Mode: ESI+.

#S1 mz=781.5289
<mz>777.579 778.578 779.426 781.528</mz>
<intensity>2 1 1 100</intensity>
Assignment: Ion formula probably C38H78NaO14+. This ion alone may not settle the call. tR 6.4 min.

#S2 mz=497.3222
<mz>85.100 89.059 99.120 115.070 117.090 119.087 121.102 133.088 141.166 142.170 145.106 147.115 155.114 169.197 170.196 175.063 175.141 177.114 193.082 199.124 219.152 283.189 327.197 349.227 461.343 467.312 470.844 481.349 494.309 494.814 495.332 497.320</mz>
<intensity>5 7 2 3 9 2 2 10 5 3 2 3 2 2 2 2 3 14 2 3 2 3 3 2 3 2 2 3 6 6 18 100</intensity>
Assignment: Neutral losses: CH2O to 467.312. Fragments with one fitting formula: 89.059 C4H9O2+. Possible markers: 89.059 (polyethylene glycol unit). tR 6.5 min.

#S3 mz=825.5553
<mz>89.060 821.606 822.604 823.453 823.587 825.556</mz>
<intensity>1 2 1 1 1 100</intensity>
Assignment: Ion formula probably C40H82NaO15+. This ion alone may not settle the call. tR 6.3 min.

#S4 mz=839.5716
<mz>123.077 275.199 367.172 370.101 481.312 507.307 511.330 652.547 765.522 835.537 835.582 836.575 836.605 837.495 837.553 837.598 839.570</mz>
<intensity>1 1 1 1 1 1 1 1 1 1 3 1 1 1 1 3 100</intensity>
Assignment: Ion formula probably C41H84NaO15+. This ion alone may not settle the call. tR 6.6 min.

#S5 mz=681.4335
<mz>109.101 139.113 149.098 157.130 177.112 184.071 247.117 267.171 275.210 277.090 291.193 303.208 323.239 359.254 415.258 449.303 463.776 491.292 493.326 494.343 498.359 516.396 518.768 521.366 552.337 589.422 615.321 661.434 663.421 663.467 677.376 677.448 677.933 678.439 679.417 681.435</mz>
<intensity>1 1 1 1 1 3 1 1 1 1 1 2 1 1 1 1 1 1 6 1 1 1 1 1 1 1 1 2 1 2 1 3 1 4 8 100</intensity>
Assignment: Neutral losses: H2O to 663.421. Fragments with one fitting formula: 109.101 C8H13+. tR 6.6 min.

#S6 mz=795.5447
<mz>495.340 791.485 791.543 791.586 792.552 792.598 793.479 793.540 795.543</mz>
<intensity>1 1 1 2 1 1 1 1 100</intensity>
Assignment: Ion formula probably C39H80NaO14+. This ion alone may not settle the call. tR 6.6 min.

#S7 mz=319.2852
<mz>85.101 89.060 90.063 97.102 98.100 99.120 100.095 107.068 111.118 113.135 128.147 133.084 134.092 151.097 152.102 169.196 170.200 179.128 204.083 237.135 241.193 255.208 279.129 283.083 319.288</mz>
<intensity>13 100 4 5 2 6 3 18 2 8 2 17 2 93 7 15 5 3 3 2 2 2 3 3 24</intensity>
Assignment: C18H39O4+; most likely C18H38O4 as [M+H]+. No structure assigned. This scan alone may not settle the call. tR 6.5 min.
Peak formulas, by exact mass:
m/z 151.097 C6H15O4+
m/z 97.102 C7H13+
m/z 85.101 C6H13+

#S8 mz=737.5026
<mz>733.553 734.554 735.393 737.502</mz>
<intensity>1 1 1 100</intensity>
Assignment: Ion formula probably C36H74NaO13+. This scan alone may not settle the call. tR 6.4 min.

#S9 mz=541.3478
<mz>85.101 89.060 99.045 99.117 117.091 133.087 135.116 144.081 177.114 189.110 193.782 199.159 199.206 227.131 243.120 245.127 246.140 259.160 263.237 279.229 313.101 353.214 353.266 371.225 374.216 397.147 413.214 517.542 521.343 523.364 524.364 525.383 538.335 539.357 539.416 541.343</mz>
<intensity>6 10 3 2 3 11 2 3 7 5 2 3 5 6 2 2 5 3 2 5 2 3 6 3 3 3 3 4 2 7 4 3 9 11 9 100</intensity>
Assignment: Fragments with one fitting formula: 144.081 C10H10N+, 135.116 C10H15+, 117.091 C6H13O2+, 99.117 C7H15+, 89.060 C4H9O2+, 85.101 C6H13+. Possible markers: 89.060 (polyethylene glycol unit). tR 6.5 min.

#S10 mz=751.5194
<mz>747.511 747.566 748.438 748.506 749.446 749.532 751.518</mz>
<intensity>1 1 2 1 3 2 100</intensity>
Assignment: Ion formula probably C37H76NaO13+. This ion alone may not settle the call. tR 6.6 min.

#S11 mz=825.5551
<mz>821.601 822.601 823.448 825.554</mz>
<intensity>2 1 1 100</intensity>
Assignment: Ion formula probably C40H82NaO15+. This ion alone may not settle the call. tR 6.4 min.

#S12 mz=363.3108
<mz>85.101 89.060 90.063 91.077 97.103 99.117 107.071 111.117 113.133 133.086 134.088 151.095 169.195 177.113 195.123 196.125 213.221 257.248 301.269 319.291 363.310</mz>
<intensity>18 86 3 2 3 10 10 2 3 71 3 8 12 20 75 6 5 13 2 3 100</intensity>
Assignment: [M+H]+ of C20H42O5; a weak lead is 3,6,9,12-Tetraoxatetracosan-1-ol, CCCCCCCCCCCCOCCOCCOCCOCCO or something close to it. tR 6.5 min.
Peak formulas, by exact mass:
m/z 363.310 precursor
m/z 257.248 C16H33O2+
m/z 213.221 C14H29O+
m/z 195.123 C8H19O5+
m/z 169.195 C12H25+
m/z 107.071 C4H11O3+
m/z 99.117 C7H15+
m/z 85.101 C6H13+
Possible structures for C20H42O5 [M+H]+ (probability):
3,6,9,12-Tetraoxatetracosan-1-ol, CCCCCCCCCCCCOCCOCCOCCOCCO: 0.41
not listed: 0.59

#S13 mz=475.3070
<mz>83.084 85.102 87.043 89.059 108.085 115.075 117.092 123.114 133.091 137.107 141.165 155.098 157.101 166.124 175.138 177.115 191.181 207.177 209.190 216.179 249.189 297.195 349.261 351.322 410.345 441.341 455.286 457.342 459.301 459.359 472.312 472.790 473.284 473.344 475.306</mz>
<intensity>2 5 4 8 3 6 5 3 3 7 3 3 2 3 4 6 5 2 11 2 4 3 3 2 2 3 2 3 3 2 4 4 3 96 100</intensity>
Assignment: Fragments with one fitting formula: 137.107 C8H13N2+, 115.075 C6H11O2+, 89.059 C4H9O2+, 85.102 C6H13+. tR 6.6 min.

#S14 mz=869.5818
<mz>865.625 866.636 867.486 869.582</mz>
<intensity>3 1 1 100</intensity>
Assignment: Ion formula probably C42H86NaO16+. This ion alone may not settle the call. tR 6.3 min.

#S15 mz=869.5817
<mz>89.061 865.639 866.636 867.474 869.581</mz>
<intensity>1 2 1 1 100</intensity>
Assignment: Ion formula probably C42H86NaO16+. This ion alone may not settle the call. tR 6.3 min.

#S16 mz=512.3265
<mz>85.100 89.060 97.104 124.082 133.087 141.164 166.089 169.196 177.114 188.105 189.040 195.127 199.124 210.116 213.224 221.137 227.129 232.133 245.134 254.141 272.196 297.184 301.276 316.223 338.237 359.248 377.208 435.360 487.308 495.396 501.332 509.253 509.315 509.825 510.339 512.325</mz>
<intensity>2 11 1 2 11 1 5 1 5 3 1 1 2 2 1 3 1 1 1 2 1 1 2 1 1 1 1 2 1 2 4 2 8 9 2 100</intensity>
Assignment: Fragments with one fitting formula: 141.164 C10H21+, 89.060 C4H9O2+, 85.100 C6H13+. Possible markers: 89.060 (polyethylene glycol unit). tR 6.3 min.
